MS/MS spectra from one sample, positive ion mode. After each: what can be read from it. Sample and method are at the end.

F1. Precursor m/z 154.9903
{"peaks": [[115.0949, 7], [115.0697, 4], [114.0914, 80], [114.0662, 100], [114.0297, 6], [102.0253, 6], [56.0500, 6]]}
Unassigned. RT 152 s.

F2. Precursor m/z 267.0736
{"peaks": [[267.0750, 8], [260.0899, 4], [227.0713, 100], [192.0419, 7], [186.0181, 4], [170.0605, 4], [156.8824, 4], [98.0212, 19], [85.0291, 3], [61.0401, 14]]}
Best ion formula, uncertain: C13H12N2NaO3+. This spectrum alone may not be enough to confirm it. Some main peaks are unassigned, so the spectrum may be mixed. RT 158 s.

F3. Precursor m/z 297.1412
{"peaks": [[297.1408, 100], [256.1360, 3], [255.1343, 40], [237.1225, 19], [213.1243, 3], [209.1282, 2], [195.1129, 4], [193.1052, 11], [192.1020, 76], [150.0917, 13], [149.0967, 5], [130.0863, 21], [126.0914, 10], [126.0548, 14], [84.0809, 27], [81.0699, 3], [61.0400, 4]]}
By mass alone: 130.0863 C6H12NO2+, 126.0914 C7H12NO+, 126.0548 C6H8NO2+, 84.0809 C5H10N+. Often a marker: 84.0809 (lysine or pipecolate immonium); isomers are possible. RT 159 s.

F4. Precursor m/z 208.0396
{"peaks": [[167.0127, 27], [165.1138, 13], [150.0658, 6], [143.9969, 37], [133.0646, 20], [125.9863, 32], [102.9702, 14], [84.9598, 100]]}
Probably not a sample metabolite as such: calcium adduct ion, CaC7H10N3O2+. RT 168 s.

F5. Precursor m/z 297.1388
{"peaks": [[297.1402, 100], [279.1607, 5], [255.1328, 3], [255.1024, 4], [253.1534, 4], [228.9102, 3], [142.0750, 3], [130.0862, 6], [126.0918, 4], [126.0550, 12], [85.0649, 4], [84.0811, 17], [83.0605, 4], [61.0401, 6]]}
By mass alone: 130.0862 C6H12NO2+, 126.0918 C7H12NO+, 126.0550 C6H8NO2+, 85.0649 C5H9O+, 84.0811 C5H10N+, 83.0605 C4H7N2+. Often a marker: 84.0811 (lysine or pipecolate immonium); isomers are possible. RT 169 s.

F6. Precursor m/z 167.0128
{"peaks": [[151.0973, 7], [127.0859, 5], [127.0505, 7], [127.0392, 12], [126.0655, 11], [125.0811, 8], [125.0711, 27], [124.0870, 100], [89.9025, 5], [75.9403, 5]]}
Unassigned. RT 185 s.

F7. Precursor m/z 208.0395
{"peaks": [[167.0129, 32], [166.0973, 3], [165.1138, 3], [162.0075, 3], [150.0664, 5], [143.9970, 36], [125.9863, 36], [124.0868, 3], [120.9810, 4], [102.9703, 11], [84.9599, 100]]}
Probably not a sample metabolite as such: calcium adduct ion, CaC7H10N3O2+. RT 195 s.

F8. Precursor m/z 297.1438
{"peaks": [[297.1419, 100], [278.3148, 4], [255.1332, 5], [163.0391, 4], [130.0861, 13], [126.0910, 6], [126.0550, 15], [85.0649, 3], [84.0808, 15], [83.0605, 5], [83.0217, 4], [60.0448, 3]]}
Tentative formulas, best first: C14H21N2O5+ (86% of fragment height). Top candidate: [M+H]+ of C14H20N2O5. Assuming C14H21N2O5+: main product ions: 255.1332 C12H19N2O4+, 163.0391 C9H7O3+, 130.0861 C6H12NO2+, 126.0910 C7H12NO+, 126.0550 C6H8NO2+, 85.0649 C5H9O+, 84.0808 C5H10N+, 83.0605 C4H7N2+, 60.0448 C2H6NO+. Losses from the precursor: C2H2O to 255.1332. RT 197 s.

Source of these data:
Species: Rattus norvegicus
MS platform: Q Exactive
Study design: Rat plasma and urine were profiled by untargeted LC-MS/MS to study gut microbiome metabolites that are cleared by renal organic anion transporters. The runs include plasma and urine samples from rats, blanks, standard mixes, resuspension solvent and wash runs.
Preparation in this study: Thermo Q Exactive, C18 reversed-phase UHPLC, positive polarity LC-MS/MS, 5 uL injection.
This injection: method: C18 RP-UHPLC, Q Exactive, positive mode; material: urine
